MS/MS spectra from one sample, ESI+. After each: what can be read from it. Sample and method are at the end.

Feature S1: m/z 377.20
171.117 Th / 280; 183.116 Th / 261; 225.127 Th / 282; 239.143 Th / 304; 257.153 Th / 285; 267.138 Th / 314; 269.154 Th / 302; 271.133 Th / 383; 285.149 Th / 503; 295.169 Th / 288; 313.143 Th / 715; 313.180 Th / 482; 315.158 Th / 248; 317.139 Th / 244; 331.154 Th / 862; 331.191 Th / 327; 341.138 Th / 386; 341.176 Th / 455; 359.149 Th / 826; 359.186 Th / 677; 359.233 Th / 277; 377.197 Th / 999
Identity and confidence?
Reads as calcium adduct ion (CaC17H36NO3Cl+). (p = 0.52). Observed at 379 s.

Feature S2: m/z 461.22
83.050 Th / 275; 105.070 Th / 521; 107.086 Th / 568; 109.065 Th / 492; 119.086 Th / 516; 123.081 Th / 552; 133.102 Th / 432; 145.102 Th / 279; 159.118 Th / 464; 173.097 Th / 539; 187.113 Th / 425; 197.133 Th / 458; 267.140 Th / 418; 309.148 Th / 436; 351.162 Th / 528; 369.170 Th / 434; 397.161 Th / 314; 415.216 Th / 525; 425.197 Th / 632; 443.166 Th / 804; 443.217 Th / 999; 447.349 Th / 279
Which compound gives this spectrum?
By mass alone: 123.081 C8H11O+, 107.086 C8H11+, 105.070 C8H9+. No formula scored well. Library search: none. Observed at 379 s.

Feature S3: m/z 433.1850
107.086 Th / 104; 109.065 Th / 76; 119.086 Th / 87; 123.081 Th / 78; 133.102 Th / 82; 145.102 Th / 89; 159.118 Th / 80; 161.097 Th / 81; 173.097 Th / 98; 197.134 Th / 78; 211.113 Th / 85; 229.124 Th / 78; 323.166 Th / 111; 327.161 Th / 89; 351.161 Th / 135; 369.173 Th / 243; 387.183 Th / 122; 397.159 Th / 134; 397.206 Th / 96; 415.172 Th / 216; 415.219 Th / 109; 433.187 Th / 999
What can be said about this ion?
By mass alone: 123.081 C8H11O+, 119.086 C9H11+, 107.086 C8H11+. No formula scored well. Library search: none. Observed at 381 s.

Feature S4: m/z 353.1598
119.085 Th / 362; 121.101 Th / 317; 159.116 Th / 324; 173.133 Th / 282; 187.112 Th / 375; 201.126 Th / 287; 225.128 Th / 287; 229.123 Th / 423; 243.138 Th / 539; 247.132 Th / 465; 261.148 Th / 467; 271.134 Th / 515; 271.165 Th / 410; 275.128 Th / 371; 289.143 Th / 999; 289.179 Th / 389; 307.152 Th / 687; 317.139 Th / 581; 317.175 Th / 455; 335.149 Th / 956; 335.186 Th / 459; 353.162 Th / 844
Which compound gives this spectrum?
By mass alone: 173.133 C13H17+, 121.101 C9H13+, 119.085 C9H11+. No formula scored well. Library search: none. Observed at 382 s.

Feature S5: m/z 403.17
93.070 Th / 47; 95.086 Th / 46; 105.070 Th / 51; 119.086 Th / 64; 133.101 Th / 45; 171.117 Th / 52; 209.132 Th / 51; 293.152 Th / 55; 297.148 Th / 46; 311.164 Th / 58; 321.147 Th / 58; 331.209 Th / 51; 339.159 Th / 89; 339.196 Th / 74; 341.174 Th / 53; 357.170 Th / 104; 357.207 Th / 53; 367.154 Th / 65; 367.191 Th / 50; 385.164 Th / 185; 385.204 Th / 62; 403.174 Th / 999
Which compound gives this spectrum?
Reads as calcium adduct ion (CaC17H33NO5S+). (p = 0.62). Observed at 382 s.

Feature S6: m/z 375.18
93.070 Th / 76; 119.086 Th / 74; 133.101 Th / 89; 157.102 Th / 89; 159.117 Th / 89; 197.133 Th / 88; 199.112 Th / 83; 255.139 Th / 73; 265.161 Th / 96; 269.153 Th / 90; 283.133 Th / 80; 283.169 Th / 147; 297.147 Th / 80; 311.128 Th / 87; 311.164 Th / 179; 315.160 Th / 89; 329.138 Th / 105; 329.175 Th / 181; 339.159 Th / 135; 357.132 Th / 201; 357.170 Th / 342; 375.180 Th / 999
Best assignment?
By mass alone: 159.117 C12H15+, 157.102 C12H13+, 133.101 C10H13+. No formula scored well. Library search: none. Observed at 383 s.

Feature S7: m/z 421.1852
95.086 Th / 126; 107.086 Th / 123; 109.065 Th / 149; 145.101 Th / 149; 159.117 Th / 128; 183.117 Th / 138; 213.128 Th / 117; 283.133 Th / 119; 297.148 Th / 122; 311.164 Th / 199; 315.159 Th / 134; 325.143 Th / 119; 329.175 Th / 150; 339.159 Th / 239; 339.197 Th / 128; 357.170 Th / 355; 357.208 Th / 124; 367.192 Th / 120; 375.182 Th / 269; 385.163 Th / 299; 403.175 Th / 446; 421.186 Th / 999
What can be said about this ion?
By mass alone: 159.117 C12H15+, 109.065 C7H9O+, 95.086 C7H11+. No formula scored well. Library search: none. Observed at 385 s.

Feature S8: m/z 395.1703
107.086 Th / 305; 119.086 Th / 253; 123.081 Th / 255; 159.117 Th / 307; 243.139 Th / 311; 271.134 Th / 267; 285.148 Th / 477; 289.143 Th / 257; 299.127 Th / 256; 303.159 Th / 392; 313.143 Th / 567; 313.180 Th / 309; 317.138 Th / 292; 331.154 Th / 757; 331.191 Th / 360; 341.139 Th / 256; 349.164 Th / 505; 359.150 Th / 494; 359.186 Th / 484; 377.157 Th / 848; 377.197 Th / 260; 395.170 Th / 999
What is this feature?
By mass alone: 159.117 C12H15+, 123.081 C8H11O+, 107.086 C8H11+. No formula scored well. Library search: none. Observed at 385 s.

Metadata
Source given for the study: environmental samples
Acquired on: Q Exactive
Study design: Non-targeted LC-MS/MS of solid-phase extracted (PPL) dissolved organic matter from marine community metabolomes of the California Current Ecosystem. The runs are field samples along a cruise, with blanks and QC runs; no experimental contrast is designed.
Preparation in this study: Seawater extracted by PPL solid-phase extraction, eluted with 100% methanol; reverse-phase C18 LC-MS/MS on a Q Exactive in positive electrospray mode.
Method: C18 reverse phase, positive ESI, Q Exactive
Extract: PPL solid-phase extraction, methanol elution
Material: seawater dissolved organic matter
Study: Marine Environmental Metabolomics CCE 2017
